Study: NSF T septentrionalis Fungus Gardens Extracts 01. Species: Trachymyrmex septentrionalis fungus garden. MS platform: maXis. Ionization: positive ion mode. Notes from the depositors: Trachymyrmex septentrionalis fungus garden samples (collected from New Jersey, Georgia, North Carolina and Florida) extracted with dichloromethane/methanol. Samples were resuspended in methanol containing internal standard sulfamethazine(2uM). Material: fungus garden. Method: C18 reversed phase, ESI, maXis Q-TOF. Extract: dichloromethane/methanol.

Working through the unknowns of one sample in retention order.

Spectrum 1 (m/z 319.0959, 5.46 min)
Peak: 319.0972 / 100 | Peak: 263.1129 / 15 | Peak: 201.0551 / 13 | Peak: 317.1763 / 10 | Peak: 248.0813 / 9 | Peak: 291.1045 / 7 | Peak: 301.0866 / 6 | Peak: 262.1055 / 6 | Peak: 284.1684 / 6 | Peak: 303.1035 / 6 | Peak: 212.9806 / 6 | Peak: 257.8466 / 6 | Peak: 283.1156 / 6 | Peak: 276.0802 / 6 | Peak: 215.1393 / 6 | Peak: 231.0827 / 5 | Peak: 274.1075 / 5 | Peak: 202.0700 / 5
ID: Ion formula probably C20H15O4+.

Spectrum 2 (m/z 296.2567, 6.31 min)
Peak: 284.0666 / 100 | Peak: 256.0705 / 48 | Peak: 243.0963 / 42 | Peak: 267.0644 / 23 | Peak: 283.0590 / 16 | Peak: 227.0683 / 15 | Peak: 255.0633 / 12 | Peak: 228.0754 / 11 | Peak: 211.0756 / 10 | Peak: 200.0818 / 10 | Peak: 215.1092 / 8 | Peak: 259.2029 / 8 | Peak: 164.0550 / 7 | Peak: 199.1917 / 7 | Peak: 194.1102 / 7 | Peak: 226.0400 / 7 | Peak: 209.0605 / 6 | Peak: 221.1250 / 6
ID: Ion formula probably C18H34NO2+. A better scan would help confirm this. Some main peaks are unassigned, so the spectrum may be mixed.

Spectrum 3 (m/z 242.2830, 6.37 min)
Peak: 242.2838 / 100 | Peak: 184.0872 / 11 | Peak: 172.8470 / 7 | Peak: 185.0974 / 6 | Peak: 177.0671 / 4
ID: Ion formula probably C16H36N+. A better scan would help confirm this.

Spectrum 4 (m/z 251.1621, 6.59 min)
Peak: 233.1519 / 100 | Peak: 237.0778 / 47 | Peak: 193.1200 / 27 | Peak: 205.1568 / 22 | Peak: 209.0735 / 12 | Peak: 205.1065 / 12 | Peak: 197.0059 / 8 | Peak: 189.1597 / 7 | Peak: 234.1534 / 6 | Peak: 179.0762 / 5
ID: Mass differences fit H2O to 233.1519, CH2O2 to 205.1568. Formula: undetermined. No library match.

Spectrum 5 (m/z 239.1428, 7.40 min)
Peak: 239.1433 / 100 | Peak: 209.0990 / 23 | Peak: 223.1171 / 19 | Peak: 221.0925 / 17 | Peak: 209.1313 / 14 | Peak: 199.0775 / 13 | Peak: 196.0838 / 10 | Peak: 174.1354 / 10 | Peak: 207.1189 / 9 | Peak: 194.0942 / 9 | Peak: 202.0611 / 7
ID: Ion formula probably C17H19O+. May be an in-source fragment.

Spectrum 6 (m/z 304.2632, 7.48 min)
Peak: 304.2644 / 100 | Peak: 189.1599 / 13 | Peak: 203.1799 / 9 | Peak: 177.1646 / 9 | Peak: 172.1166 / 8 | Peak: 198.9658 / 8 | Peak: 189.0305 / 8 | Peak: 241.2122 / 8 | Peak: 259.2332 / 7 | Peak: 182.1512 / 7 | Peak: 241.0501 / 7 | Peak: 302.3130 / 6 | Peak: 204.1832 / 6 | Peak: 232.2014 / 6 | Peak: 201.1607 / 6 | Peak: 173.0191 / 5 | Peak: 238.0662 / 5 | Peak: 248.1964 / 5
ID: Ion formula probably C20H34NO+.

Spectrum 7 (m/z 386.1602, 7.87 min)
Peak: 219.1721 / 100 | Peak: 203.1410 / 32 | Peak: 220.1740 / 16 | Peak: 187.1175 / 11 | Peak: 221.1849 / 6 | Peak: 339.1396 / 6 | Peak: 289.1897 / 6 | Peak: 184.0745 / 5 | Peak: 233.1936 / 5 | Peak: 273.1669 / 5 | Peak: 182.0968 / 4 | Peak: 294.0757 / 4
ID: Ion formula probably C22H28NOS2+. A better scan would help confirm this. Some main peaks are unassigned, so the spectrum may be mixed.

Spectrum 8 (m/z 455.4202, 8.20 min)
Peak: 438.3916 / 100 "C27H52NO3+ (loss of NH3)" | Peak: 439.3914 / 20 | Peak: 259.2420 / 15 | Peak: 322.3454 / 14 "C22H44N+ (loss of C5H11NO3)" | Peak: 288.1922 / 14 | Peak: 177.1620 / 12 | Peak: 189.1608 / 10 | Peak: 305.3236 / 8 | Peak: 386.9201 / 8 | Peak: 187.1616 / 8 | Peak: 341.0731 / 8 | Peak: 234.0965 / 8 | Peak: 236.2369 / 8 "C16H30N+" | Peak: 391.4044 / 8 "C26H51N2+ (loss of CH2O2 + H2O)" | Peak: 374.1740 / 8 | Peak: 171.1364 / 8 | Peak: 299.2669 / 8 | Peak: 323.3620 / 7
ID: Ion formula probably C27H55N2O3+.
